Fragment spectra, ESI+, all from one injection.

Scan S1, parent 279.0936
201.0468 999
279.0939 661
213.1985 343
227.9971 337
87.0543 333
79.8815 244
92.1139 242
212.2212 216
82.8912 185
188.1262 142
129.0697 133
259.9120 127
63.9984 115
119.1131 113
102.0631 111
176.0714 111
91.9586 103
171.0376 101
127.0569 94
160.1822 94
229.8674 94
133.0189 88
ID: Tentatively Triphenylphosphine oxide, O=P(c1ccccc1)(c1ccccc1)c1ccccc1 (C18H15OP, [M+H]+). Much of the strong signal is not assigned to this ion. tR 8.2 min. Collision energy 15.

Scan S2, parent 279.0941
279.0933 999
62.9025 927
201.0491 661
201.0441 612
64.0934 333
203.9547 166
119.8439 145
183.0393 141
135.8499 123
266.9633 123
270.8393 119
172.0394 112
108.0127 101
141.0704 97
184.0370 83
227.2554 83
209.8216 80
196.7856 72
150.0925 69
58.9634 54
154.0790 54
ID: The ion is C18H16OP+. A better scan would help confirm this. Much of the strong signal is not assigned to this ion. tR 7.2 min. Collision energy 15.

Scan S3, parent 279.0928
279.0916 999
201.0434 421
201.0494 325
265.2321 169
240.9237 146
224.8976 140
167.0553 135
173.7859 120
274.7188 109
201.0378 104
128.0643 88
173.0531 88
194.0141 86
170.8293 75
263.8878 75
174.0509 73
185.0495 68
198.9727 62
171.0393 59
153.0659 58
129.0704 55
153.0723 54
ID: The ion is C18H16OP+. A better scan would help confirm this. tR 7.4 min. Collision energy 15.

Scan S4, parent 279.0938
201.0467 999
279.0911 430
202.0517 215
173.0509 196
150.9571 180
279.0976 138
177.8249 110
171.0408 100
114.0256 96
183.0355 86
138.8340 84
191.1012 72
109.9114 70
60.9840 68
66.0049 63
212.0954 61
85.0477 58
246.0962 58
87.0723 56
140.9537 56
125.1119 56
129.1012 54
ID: Tentatively Triphenylphosphine oxide, O=P(c1ccccc1)(c1ccccc1)c1ccccc1 (C18H15OP, [M+H]+). tR 7.6 min. Collision energy 15.
Peak formulas, by exact mass: 279.0911 precursor; 201.0467 C12H10OP+; 60.9840 CH2OP+
Chance of each structure for C18H15OP [M+H]+: Triphenylphosphine oxide, O=P(c1ccccc1)(c1ccccc1)c1ccccc1 (61%); not listed (39%)

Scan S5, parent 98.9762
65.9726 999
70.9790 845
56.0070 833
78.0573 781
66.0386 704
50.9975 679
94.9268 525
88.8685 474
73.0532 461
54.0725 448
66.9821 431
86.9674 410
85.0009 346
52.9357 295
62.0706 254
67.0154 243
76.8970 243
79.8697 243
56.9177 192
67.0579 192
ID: Likely inorganic or metal-containing ion. A better scan would help confirm this. tR 8.3 min. Collision energy 15.

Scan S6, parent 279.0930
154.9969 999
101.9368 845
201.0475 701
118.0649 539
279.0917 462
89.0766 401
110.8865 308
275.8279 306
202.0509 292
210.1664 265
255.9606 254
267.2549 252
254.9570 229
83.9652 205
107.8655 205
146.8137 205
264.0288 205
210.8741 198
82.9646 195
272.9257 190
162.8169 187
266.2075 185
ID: The ion is C18H16OP+. A better scan would help confirm this. Much of the strong signal is not assigned to this ion. tR 8.6 min. Collision energy 15.

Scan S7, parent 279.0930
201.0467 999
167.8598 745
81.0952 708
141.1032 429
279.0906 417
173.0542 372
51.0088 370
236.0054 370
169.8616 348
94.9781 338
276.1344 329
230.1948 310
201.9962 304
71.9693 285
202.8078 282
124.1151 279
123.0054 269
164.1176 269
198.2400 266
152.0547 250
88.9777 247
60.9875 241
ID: The ion is C18H16OP+. A better scan would help confirm this. Much of the strong signal is not assigned to this ion. tR 8.9 min. Collision energy 15.

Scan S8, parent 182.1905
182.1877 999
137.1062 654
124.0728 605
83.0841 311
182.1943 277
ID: The ion is C12H24N+. A better scan would help confirm this. tR 7.8 min. Collision energy 15.

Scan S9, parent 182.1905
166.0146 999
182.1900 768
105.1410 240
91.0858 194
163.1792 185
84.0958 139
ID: Ion formula probably C12H24N+. Much of the strong signal is not assigned to this ion. tR 8.0 min. Collision energy 15.

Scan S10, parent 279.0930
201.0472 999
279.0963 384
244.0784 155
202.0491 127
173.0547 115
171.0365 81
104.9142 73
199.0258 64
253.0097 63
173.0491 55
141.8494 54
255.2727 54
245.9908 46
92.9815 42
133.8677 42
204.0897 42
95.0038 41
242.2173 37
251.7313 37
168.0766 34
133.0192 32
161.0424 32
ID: Tentatively Triphenylphosphine oxide, O=P(c1ccccc1)(c1ccccc1)c1ccccc1 (C18H15OP, [M+H]+). Class: Benzene and substituted derivatives. tR 8.9 min. Collision energy 15.
Peak formulas, by exact mass: 201.0472 C12H10OP+
Chance of each structure for C18H15OP [M+H]+: Triphenylphosphine oxide, O=P(c1ccccc1)(c1ccccc1)c1ccccc1 (61%); not listed (39%)

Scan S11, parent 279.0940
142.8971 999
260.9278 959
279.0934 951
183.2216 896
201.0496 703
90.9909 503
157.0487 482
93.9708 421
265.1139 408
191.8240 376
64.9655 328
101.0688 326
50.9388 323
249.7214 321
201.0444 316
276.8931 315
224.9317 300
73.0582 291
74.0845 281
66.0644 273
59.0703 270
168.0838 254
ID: The ion is C18H16OP+. A better scan would help confirm this. Much of the strong signal is not assigned to this ion. tR 9.1 min. Collision energy 15.

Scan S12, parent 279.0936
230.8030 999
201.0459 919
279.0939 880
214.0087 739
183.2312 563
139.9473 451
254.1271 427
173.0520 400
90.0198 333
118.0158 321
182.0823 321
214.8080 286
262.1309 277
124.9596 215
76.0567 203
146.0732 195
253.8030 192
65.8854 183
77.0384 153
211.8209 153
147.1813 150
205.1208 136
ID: Ion formula probably C18H16OP+. Much of the strong signal is not assigned to this ion. tR 8.4 min. Collision energy 15.

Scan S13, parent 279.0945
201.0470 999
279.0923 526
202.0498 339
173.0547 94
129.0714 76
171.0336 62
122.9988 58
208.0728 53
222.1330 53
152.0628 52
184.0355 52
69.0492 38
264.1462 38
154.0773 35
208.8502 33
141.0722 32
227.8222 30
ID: Likely Triphenylphosphine oxide, O=P(c1ccccc1)(c1ccccc1)c1ccccc1 (C18H15OP, [M+H]+). A better scan would help confirm this. tR 8.0 min. Collision energy 15.
Peak formulas, by exact mass: 279.0923 precursor; 201.0470 C12H10OP+; 122.9988 C6H4OP+
Chance of each structure for C18H15OP [M+H]+: Triphenylphosphine oxide, O=P(c1ccccc1)(c1ccccc1)c1ccccc1 (78%); not listed (22%)

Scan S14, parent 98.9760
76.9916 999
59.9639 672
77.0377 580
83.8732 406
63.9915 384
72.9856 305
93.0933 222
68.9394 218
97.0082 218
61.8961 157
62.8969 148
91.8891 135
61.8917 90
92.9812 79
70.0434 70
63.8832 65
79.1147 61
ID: Likely inorganic or metal-containing ion. A better scan would help confirm this. tR 8.5 min. Collision energy 15.

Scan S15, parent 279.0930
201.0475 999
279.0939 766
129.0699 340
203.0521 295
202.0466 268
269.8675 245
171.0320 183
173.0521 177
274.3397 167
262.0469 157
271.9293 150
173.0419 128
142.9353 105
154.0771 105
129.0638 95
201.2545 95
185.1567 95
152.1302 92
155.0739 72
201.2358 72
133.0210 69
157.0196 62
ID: C18H15OP, seen as [M+H]+; assigned to Triphenylphosphine oxide, O=P(c1ccccc1)(c1ccccc1)c1ccccc1. tR 8.6 min. Collision energy 15.

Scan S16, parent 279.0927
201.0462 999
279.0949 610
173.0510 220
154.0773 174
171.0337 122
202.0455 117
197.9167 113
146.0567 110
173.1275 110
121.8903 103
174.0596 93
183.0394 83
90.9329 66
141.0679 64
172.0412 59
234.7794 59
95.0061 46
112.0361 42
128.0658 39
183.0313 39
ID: Tentatively Triphenylphosphine oxide, O=P(c1ccccc1)(c1ccccc1)c1ccccc1 (C18H15OP, [M+H]+). Class: Benzene and substituted derivatives. A better scan would help confirm this. tR 7.8 min. Collision energy 15.
Peak formulas, by exact mass: 279.0949 precursor; 201.0462 C12H10OP+
Chance of each structure for C18H15OP [M+H]+: Triphenylphosphine oxide, O=P(c1ccccc1)(c1ccccc1)c1ccccc1 (57%); not listed (43%)

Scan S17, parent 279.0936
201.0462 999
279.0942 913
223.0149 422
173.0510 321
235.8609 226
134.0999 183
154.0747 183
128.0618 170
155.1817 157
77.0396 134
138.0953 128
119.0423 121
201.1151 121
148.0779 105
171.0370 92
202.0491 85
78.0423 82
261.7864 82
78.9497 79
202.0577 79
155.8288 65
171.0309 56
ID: Tentatively Triphenylphosphine oxide, O=P(c1ccccc1)(c1ccccc1)c1ccccc1 (C18H15OP, [M+H]+). tR 8.2 min. Collision energy 15.

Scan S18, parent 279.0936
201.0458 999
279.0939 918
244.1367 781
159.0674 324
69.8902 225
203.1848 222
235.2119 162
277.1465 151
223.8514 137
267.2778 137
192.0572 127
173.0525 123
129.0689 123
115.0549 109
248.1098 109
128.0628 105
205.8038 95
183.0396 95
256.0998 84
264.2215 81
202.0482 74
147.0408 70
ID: Tentatively Triphenylphosphine oxide, O=P(c1ccccc1)(c1ccccc1)c1ccccc1 (C18H15OP, [M+H]+). tR 8.4 min. Collision energy 15.

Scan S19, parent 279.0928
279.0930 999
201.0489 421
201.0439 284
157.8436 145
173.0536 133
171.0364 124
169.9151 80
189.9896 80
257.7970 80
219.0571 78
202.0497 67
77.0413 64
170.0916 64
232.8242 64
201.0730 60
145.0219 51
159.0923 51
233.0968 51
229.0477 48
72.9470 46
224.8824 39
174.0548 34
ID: The ion is C18H16OP+. A better scan would help confirm this. tR 7.4 min. Collision energy 15.

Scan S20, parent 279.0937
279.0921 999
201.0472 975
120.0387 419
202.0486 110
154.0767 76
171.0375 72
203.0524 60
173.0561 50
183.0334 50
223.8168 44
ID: Tentatively Triphenylphosphine oxide, O=P(c1ccccc1)(c1ccccc1)c1ccccc1 (C18H15OP, [M+H]+). Class: Benzene and substituted derivatives. A better scan would help confirm this. tR 7.0 min. Collision energy 15.
Peak formulas, by exact mass: 279.0921 precursor; 201.0472 C12H10OP+
Chance of each structure for C18H15OP [M+H]+: Triphenylphosphine oxide, O=P(c1ccccc1)(c1ccccc1)c1ccccc1 (58%); not listed (42%)

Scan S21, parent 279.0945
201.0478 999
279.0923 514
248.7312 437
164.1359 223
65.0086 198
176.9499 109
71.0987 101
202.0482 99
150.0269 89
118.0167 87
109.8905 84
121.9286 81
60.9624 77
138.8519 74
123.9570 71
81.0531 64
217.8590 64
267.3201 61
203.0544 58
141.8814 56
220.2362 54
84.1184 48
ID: Tentatively Triphenylphosphine oxide, O=P(c1ccccc1)(c1ccccc1)c1ccccc1 (C18H15OP, [M+H]+). tR 8.0 min. Collision energy 15.

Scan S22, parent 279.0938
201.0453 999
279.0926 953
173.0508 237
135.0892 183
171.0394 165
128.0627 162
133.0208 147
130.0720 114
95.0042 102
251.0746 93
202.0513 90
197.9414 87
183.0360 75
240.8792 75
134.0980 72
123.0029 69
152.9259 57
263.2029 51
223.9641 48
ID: Tentatively Triphenylphosphine oxide, O=P(c1ccccc1)(c1ccccc1)c1ccccc1 (C18H15OP, [M+H]+). A better scan would help confirm this. tR 7.6 min. Collision energy 15.
Peak formulas, by exact mass: 279.0926 precursor; 201.0453 C12H10OP+
Chance of each structure for C18H15OP [M+H]+: Triphenylphosphine oxide, O=P(c1ccccc1)(c1ccccc1)c1ccccc1 (57%); not listed (43%)

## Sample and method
Mass spectrometer: Waters SYNAPT G2-S
